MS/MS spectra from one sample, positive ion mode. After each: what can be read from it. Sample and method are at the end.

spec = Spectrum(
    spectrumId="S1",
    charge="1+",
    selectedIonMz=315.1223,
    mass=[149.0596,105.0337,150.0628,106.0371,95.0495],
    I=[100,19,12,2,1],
    assignment=["C9H9O2+","C7H5O+","","",""]
)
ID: [M+H]+ of C18H18O5; probably Diethylene glycol dibenzoate, O=C(OCCOCCOC(=O)c1ccccc1)c1ccccc1 or a near isomer. Retention time: 5.2 min.
Structure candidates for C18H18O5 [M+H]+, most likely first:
- Diethylene glycol dibenzoate, O=C(OCCOCCOC(=O)c1ccccc1)c1ccccc1: 42%
- not listed: 58%

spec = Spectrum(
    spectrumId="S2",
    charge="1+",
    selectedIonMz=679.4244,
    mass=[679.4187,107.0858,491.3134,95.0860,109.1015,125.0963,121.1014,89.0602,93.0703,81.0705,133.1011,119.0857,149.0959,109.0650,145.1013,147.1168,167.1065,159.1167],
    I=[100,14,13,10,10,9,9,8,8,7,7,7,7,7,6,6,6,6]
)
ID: Fragments with one fitting formula: 159.1167 C12H15+, 147.1168 C11H15+, 145.1013 C11H13+, 133.1011 C10H13+, 121.1014 C9H13+, 119.0857 C9H11+, 109.1015 C8H13+, 109.0650 C7H9O+, 107.0858 C8H11+, 95.0860 C7H11+, 93.0703 C7H9+, 89.0602 C4H9O2+, 81.0705 C6H9+. Possible markers: 89.0602 (polyethylene glycol unit). Ranked ion formulas (unconfirmed): C34H63O13+ (score 0.47, explains 93%). Retention time: 5.2 min.

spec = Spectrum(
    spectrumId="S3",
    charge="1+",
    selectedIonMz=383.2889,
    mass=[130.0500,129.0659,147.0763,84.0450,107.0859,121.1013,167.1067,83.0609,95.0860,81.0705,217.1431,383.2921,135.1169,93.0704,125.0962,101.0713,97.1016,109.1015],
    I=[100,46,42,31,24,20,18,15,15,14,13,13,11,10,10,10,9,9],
    assignment=["C5H8NO3+","C5H9N2O2+","C5H11N2O3+","C4H6NO+","C8H11+","C9H13+","C10H15O2+","C4H7N2+","C7H11+","C6H9+","C11H21O4+","C21H39N2O4+ precursor","C10H15+","C7H9+","","C4H9N2O+","C7H13+","C8H13+"]
)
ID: Tentatively the lipid FA 16:1 amide of glutamine (C21H38N2O4, [M+H]+). Retention time: 5.2 min.

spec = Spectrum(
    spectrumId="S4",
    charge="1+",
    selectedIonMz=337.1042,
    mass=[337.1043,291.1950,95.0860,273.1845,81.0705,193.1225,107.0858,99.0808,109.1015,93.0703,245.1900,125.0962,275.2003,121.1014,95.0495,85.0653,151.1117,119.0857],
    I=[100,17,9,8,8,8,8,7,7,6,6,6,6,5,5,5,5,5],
    assignment=["C18H18NaO5+ precursor","","C7H11+","","C6H9+","","C8H11+","C6H11O+","C8H13+","C7H9+","","","","C9H13+","C6H7O+","C5H9O+","C10H15O+","C9H11+"]
)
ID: Ion formula probably C18H18NaO5+. This scan alone may not settle the call. Retention time: 5.2 min.

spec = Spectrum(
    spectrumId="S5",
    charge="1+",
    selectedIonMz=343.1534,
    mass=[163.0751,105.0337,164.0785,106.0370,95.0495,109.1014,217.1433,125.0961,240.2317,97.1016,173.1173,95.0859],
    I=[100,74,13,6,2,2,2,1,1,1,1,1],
    assignment=["C10H11O2+","C7H5O+","","","","","","","","","",""]
)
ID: [M+H]+ of C20H22O5; best candidate, uncertain: Di(propylene glycol) dibenzoate, CC(COCC(C)OC(=O)c1ccccc1)OC(=O)c1ccccc1. Likely class: Benzene and substituted derivatives. Retention time: 5.3 min.
Structure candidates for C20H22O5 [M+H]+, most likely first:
- Di(propylene glycol) dibenzoate, CC(COCC(C)OC(=O)c1ccccc1)OC(=O)c1ccccc1: 61%
- 2-(2-benzoyloxypropoxy)propyl benzoate, CC(COC(=O)c1ccccc1)OCC(C)OC(=O)c1ccccc1: 11%
- 3-(3-benzoyloxypropoxy)propyl benzoate, O=C(OCCCOCCCOC(=O)c1ccccc1)c1ccccc1: 10%
- 2-(1-benzoyloxypropan-2-yloxy)propyl benzoate, CC(COC(=O)c1ccccc1)OC(C)COC(=O)c1ccccc1: 9%
- not listed: 9%

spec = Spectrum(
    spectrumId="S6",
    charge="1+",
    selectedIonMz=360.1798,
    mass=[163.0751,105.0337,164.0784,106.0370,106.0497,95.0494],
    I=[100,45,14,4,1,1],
    assignment=["C10H11O2+","C7H5O+","","","",""]
)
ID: [M+NH4]+ of C20H22O5; best candidate, uncertain: Di(propylene glycol) dibenzoate, CC(COCC(C)OC(=O)c1ccccc1)OC(=O)c1ccccc1. Likely class: Benzene and substituted derivatives. Retention time: 5.3 min.
Structure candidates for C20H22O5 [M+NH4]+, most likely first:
- Di(propylene glycol) dibenzoate, CC(COCC(C)OC(=O)c1ccccc1)OC(=O)c1ccccc1: 63%
- 2-(2-benzoyloxypropoxy)propyl benzoate, CC(COC(=O)c1ccccc1)OCC(C)OC(=O)c1ccccc1: 14%
- 2-(1-benzoyloxypropan-2-yloxy)propyl benzoate, CC(COC(=O)c1ccccc1)OC(C)COC(=O)c1ccccc1: 6%
- 3-(3-benzoyloxypropoxy)propyl benzoate, O=C(OCCCOCCCOC(=O)c1ccccc1)c1ccccc1: 4%
- not listed: 13%

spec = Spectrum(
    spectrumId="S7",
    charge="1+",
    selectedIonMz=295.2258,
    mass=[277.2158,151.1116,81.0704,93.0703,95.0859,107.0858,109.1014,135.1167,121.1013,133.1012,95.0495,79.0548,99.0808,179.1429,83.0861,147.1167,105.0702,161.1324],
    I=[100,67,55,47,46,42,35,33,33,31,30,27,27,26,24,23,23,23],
    assignment=["C18H29O2+","C10H15O+","C6H9+","C7H9+","C7H11+","C8H11+","C8H13+","C10H15+","C9H13+","C10H13+","C6H7O+","C6H7+","C6H11O+","C12H19O+","C6H11+","C11H15+","C8H9+","C12H17+"]
)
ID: Likely formula C18H30O3 ([M+H]+, ion C18H31O3+). Likely class: Fatty Acyls. Retention time: 5.3 min.

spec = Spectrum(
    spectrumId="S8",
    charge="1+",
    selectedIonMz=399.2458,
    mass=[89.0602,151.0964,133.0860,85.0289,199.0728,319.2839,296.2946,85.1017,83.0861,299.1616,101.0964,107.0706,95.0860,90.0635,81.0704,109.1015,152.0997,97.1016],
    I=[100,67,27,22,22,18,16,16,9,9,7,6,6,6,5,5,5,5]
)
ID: Fragments with one fitting formula: 133.0860 C6H13O3+, 109.1015 C8H13+, 107.0706 C4H11O3+, 101.0964 C6H13O+, 95.0860 C7H11+, 89.0602 C4H9O2+, 85.1017 C6H13+, 85.0289 C4H5O2+, 83.0861 C6H11+, 81.0704 C6H9+. Possible markers: 133.0860 (polyethylene glycol unit), 89.0602 (polyethylene glycol unit). Retention time: 5.3 min.

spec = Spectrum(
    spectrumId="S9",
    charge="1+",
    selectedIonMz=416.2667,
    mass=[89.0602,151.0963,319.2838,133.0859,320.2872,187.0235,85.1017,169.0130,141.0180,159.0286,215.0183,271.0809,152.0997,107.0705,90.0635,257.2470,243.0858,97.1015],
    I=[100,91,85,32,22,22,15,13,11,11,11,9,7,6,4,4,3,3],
    assignment=["C4H9O2+","C6H15O4+","C18H39O4+","C6H13O3+","","","C6H13+","","C6H5O4+","C6H7O5+","","","","C4H11O3+","","","",""]
)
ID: Tentatively 2-[2-(2-dodecoxyethoxy)ethoxy]ethyl hydrogen sulfate, CCCCCCCCCCCCOCCOCCOCCOS(=O)(=O)O or a related isomer (C18H38O7S, [M+NH4]+). Likely class: Organic sulfuric acids and derivatives. Retention time: 5.4 min.
Structure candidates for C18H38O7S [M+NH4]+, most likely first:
- 2-[2-(2-dodecoxyethoxy)ethoxy]ethyl hydrogen sulfate, CCCCCCCCCCCCOCCOCCOCCOS(=O)(=O)O: 69%
- not listed: 31%

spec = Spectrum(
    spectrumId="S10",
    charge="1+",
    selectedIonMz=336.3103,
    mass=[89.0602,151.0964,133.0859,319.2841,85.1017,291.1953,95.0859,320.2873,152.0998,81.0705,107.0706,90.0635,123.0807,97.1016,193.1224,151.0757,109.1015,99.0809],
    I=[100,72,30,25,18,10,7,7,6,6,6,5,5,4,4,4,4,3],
    assignment=["","C6H15O4+","","C18H39O4+","C6H13+","","C7H11+","","","C6H9+","C4H11O3+","","","C7H13+","","","",""]
)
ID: Tentatively Triethylene Glycol Monododecyl Ether, CCCCCCCCCCCCOCCOCCOCCO or a related isomer (C18H38O4, [M+NH4]+). Likely class: Organooxygen compounds. Retention time: 5.4 min.
Structure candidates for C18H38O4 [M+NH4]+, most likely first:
- Triethylene Glycol Monododecyl Ether, CCCCCCCCCCCCOCCOCCOCCO: 70%
- 2-[2-[2-(10-methylundecoxy)ethoxy]ethoxy]ethanol, CC(C)CCCCCCCCCOCCOCCOCCO: 6%
- 2-[2-[2-(3-methylundecoxy)ethoxy]ethoxy]ethanol, CCCCCCCCC(C)CCOCCOCCOCCO: 5%
- 2-[2-[2-(9-methylundecoxy)ethoxy]ethoxy]ethanol, CCC(C)CCCCCCCCOCCOCCOCCO: 4%
- 2-[2-[2-(5-methylundecoxy)ethoxy]ethoxy]ethanol, CCCCCCC(C)CCCCOCCOCCOCCO: 3%
- not listed: 12%

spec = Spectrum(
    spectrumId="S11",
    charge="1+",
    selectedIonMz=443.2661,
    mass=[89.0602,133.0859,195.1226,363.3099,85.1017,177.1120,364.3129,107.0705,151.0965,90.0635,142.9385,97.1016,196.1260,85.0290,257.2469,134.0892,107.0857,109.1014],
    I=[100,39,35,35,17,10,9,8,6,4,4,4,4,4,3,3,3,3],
    assignment=["C4H9O2+","C6H13O3+","C8H19O5+","C20H43O5+","C6H13+","C8H17O4+","","C4H11O3+","C6H15O4+","","","C7H13+","","","","","",""]
)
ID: [M+H]+ of C20H42O8S; probably CCCCCCCCCCCCOCCOCCOCCOCCOS(=O)(=O)O or a near isomer. Likely class: Organic sulfuric acids and derivatives. Retention time: 5.4 min.
Structure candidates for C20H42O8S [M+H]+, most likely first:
- CCCCCCCCCCCCOCCOCCOCCOCCOS(=O)(=O)O: 73%
- not listed: 27%

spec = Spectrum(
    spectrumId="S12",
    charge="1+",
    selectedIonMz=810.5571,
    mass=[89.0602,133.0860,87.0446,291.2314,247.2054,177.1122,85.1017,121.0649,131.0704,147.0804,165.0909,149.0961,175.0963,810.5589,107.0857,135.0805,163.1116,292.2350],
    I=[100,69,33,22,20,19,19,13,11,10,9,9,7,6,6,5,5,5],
    assignment=["C4H9O2+","C6H13O3+","C4H7O2+","C19H31O2+","C17H27O+","C8H17O4+","C6H13+","C8H9O+","C6H11O3+","C10H11O+","C10H13O2+","C10H13O+","C8H15O4+","C41H80NO14+ precursor","C8H11+","C9H11O+","C11H15O+",""]
)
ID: Tentatively CCCCCCCCCc1ccc(OCCOCCOCCOCCOCCOCCOCCOCCOCCOCCOCCOCCOCCO)cc1 or a related isomer (C41H76O14, [M+NH4]+). Likely class: Phenol ethers. Retention time: 5.4 min.
Structure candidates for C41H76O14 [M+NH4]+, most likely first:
- CCCCCCCCCc1ccc(OCCOCCOCCOCCOCCOCCOCCOCCOCCOCCOCCOCCOCCO)cc1: 23%
- CCCCCCC(C)(C)c1ccc(OCCOCCOCCOCCOCCOCCOCCOCCOCCOCCOCCOCCOCCO)cc1: 5%
- CCC(C)CCC(CC)c1ccc(OCCOCCOCCOCCOCCOCCOCCOCCOCCOCCOCCOCCOCCO)cc1: 5%
- CCCCCC(C)(CC)c1ccc(OCCOCCOCCOCCOCCOCCOCCOCCOCCOCCOCCOCCOCCO)cc1: 3%
- not listed: 64%

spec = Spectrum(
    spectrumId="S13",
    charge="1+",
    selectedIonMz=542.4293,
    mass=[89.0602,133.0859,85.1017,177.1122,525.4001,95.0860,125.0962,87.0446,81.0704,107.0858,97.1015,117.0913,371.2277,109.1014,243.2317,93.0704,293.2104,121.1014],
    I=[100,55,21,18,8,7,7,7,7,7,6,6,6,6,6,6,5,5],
    assignment=["C4H9O2+","C6H13O3+","C6H13+","C8H17O4+","C27H57O9+","C7H11+","","C4H7O2+","C6H9+","C8H11+","C7H13+","C6H13O2+","C16H35O9+","C8H13+","C15H31O2+","C7H9+","C18H29O3+","C9H13+"]
)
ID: Tentatively CCCCCCCCCCCOCCOCCOCCOCCOCCOCCOCCOCCO or a related isomer (C27H56O9, [M+NH4]+). Likely class: Organooxygen compounds. Retention time: 5.4 min.
Structure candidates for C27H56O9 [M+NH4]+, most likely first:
- CCCCCCCCCCCOCCOCCOCCOCCOCCOCCOCCOCCO: 50%
- not listed: 50%

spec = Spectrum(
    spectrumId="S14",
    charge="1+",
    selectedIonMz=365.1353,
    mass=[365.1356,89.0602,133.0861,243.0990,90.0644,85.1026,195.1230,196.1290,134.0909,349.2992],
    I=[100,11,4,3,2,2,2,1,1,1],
    assignment=["C20H22NaO5+ precursor","","","C13H16NaO3+","","","","","",""]
)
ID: Likely formula C20H22O5 ([M+Na]+, ion C20H22NaO5+). This scan alone may not settle the call. Retention time: 5.4 min.

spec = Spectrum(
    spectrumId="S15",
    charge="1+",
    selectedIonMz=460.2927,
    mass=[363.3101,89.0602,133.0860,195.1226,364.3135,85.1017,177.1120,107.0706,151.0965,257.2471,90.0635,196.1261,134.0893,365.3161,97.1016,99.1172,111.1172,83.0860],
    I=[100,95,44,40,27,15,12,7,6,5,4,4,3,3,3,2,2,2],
    assignment=["C20H43O5+","C4H9O2+","C6H13O3+","C8H19O5+","","C6H13+","C8H17O4+","C4H11O3+","C6H15O4+","C16H33O2+","","","","","","","",""]
)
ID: [M+NH4]+ of C20H42O8S; probably CCCCCCCCCCCCOCCOCCOCCOCCOS(=O)(=O)O or a near isomer. Likely class: Organic sulfuric acids and derivatives. Retention time: 5.4 min.
Structure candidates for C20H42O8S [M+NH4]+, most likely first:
- CCCCCCCCCCCCOCCOCCOCCOCCOS(=O)(=O)O: 75%
- not listed: 25%

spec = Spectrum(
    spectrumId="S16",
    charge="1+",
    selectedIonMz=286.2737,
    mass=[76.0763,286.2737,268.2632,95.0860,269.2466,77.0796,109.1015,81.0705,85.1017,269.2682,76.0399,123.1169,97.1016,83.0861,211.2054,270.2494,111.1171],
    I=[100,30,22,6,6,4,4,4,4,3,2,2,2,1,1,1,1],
    assignment=["C3H10NO+","C17H36NO2+ precursor","C17H34NO+","C7H11+","C17H33O2+","","","","","","","","","","","",""]
)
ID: Tentatively N-(2-hydroxypropyl)tetradecanamide, CCCCCCCCCCCCCC(=O)NCC(C)O or a related isomer (C17H35NO2, [M+H]+). Likely class: Fatty Acyls. Retention time: 5.4 min.
Structure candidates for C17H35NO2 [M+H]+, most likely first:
- N-(2-hydroxypropyl)tetradecanamide, CCCCCCCCCCCCCC(=O)NCC(C)O: 63%
- not listed: 37%

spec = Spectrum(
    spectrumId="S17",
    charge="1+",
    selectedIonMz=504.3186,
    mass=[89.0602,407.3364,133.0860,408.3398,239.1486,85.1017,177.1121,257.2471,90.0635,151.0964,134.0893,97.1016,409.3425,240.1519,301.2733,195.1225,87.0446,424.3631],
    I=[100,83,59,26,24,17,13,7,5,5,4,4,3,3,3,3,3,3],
    assignment=["C4H9O2+","C22H47O6+","C6H13O3+","","C10H23O6+","C6H13+","C8H17O4+","C16H33O2+","","C6H15O4+","","C7H13+","","","","","",""]
)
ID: [M+NH4]+ of C22H46O9S; probably C12-alkyl-5-ethoxy-sulfate, CCCCCCCCCCCCOCCOCCOCCOCCOCCOS(=O)(=O)O or a near isomer. Likely class: Organic sulfuric acids and derivatives. Retention time: 5.4 min.
Structure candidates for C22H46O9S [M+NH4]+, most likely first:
- C12-alkyl-5-ethoxy-sulfate, CCCCCCCCCCCCOCCOCCOCCOCCOCCOS(=O)(=O)O: 74%
- not listed: 26%

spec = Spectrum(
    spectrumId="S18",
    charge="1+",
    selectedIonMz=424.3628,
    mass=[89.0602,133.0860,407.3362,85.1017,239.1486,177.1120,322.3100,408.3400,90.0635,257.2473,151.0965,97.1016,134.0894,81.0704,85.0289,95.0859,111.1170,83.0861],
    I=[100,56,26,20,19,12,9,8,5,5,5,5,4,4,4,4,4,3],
    assignment=["","","C22H47O6+","C6H13+","C10H23O6+","","C21H40NO+","","","","C6H15O4+","C7H13+","","","","","",""]
)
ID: [M+NH4]+ of C22H46O6; probably Laureth-5, CCCCCCCCCCCCOCCOCCOCCOCCOCCO or a near isomer. Likely class: Organooxygen compounds. Retention time: 5.4 min.
Structure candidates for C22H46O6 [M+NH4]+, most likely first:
- Laureth-5, CCCCCCCCCCCCOCCOCCOCCOCCOCCO: 80%
- not listed: 20%

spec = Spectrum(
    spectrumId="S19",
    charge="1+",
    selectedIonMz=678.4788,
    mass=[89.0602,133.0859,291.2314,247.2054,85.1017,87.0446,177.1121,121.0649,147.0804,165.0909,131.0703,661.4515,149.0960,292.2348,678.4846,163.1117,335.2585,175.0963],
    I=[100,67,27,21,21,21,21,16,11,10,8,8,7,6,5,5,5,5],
    assignment=["C4H9O2+","C6H13O3+","C19H31O2+","C17H27O+","C6H13+","C4H7O2+","C8H17O4+","C8H9O+","C10H11O+","C10H13O2+","C6H11O3+","C35H65O11+","C10H13O+","","C35H68NO11+ precursor","C11H15O+","C21H35O3+","C8H15O4+"]
)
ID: Tentatively CCCCCCCCCc1ccc(OCCOCCOCCOCCOCCOCCOCCOCCOCCOCCO)cc1 or a related isomer (C35H64O11, [M+NH4]+). Likely class: Phenol ethers. Retention time: 5.4 min.
Structure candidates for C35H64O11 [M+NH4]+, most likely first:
- CCCCCCCCCc1ccc(OCCOCCOCCOCCOCCOCCOCCOCCOCCOCCO)cc1: 18%
- CCCCCCC(C)(C)c1ccc(OCCOCCOCCOCCOCCOCCOCCOCCOCCOCCO)cc1: 14%
- CC(C)CC(C)CC(C)c1ccc(OCCOCCOCCOCCOCCOCCOCCOCCOCCOCCO)cc1: 6%
- not listed: 62%

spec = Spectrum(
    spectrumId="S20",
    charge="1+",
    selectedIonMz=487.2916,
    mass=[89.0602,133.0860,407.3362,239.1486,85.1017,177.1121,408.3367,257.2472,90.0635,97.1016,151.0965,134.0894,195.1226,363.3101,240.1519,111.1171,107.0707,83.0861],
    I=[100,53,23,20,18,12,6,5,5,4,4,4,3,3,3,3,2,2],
    assignment=["C4H9O2+","C6H13O3+","C22H47O6+","C10H23O6+","C6H13+","C8H17O4+","","C16H33O2+","","C7H13+","C6H15O4+","","","","","","",""]
)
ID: Tentatively C12-alkyl-5-ethoxy-sulfate, CCCCCCCCCCCCOCCOCCOCCOCCOCCOS(=O)(=O)O or a related isomer (C22H46O9S, [M+H]+). Likely class: Organic sulfuric acids and derivatives. Retention time: 5.4 min.
Structure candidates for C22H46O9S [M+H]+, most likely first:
- C12-alkyl-5-ethoxy-sulfate, CCCCCCCCCCCCOCCOCCOCCOCCOCCOS(=O)(=O)O: 62%
- not listed: 38%

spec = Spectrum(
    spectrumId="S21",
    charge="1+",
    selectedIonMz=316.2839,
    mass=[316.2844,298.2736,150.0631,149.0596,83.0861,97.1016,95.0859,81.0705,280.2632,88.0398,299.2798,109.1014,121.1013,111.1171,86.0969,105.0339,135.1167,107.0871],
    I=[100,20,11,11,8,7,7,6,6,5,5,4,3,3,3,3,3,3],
    assignment=["C18H38NO3+ precursor","C18H36NO2+","","","C6H11+","C7H13+","C7H11+","C6H9+","C18H34NO+","C3H6NO2+","","C8H13+","C9H13+","C8H15+","C5H12N+","","C10H15+",""]
)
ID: Ion formula probably C18H38NO3+. Retention time: 5.4 min.

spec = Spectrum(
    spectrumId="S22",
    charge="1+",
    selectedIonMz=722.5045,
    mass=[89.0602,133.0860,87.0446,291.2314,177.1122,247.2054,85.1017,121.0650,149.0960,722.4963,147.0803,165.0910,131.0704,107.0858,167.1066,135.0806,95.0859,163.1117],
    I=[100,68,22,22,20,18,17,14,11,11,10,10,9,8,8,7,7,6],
    assignment=["C4H9O2+","C6H13O3+","C4H7O2+","C19H31O2+","C8H17O4+","C17H27O+","C6H13+","C8H9O+","C10H13O+","","C10H11O+","C10H13O2+","C6H11O3+","C8H11+","C10H15O2+","C9H11O+","C7H11+","C11H15O+"]
)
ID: Tentatively CCCCCCCCCc1ccc(OCCOCCOCCOCCOCCOCCOCCOCCOCCOCCOCCO)cc1 or a related isomer (C37H68O12, [M+NH4]+). Likely class: Phenol ethers. Retention time: 5.4 min.
Structure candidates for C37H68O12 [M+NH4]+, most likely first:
- CCCCCCCCCc1ccc(OCCOCCOCCOCCOCCOCCOCCOCCOCCOCCOCCO)cc1: 34%
- CCCCCCC(C)(C)c1ccc(OCCOCCOCCOCCOCCOCCOCCOCCOCCOCCOCCO)cc1: 9%
- CCC(C)CCC(CC)c1ccc(OCCOCCOCCOCCOCCOCCOCCOCCOCCOCCOCCO)cc1: 4%
- not listed: 53%

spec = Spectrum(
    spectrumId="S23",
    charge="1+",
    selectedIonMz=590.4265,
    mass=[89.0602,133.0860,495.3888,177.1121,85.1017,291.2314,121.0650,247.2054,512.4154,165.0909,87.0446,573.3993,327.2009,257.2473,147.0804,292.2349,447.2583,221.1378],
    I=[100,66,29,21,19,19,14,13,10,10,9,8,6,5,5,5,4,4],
    assignment=["","","C26H55O8+","","C6H13+","C19H31O2+","C8H9O+","C17H27O+","","C10H13O2+","C4H7O2+","C31H57O9+","C14H31O8+","C16H33O2+","C10H11O+","","C22H39O9+",""]
)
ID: Tentatively CCCCCCCCCc1ccc(OCCOCCOCCOCCOCCOCCOCCOCCO)cc1 or a related isomer (C31H56O9, [M+NH4]+). Likely class: Phenol ethers. Retention time: 5.4 min.
Structure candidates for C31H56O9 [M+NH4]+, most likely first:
- CCCCCCCCCc1ccc(OCCOCCOCCOCCOCCOCCOCCOCCO)cc1: 34%
- CCCCCCCCCc1ccccc1OCCOCCOCCOCCOCCOCCOCCOCCO: 7%
- CCCCCCC(C)(C)c1ccc(OCCOCCOCCOCCOCCOCCOCCOCCO)cc1: 4%
- not listed: 55%

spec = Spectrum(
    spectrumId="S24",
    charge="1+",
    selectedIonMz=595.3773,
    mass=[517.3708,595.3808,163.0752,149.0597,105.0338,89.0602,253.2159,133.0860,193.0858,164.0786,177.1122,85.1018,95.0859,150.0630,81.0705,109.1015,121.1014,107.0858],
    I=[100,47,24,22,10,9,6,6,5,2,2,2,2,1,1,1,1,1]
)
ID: Fragments with one fitting formula: 133.0860 C6H13O3+, 89.0602 C4H9O2+. Retention time: 5.4 min.

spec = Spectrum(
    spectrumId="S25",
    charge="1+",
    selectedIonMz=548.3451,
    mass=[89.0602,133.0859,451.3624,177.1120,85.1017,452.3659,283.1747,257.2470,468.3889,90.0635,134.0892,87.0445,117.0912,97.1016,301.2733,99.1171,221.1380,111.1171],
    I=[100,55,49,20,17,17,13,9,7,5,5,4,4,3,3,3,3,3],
    assignment=["C4H9O2+","C6H13O3+","C24H51O7+","C8H17O4+","C6H13+","","C12H27O7+","C16H33O2+","","","","C4H7O2+","","","","","",""]
)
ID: Tentatively CCCCCCCCCCCCOCCOCCOCCOCCOCCOCCOS(=O)(=O)O or a related isomer (C24H50O10S, [M+NH4]+). Likely class: Organic sulfuric acids and derivatives. Retention time: 5.5 min.
Structure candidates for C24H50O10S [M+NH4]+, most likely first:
- CCCCCCCCCCCCOCCOCCOCCOCCOCCOCCOS(=O)(=O)O: 69%
- not listed: 31%

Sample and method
Species: Homo sapiens
Instrument: Q Exactive
Sample: material: skin swab
Title: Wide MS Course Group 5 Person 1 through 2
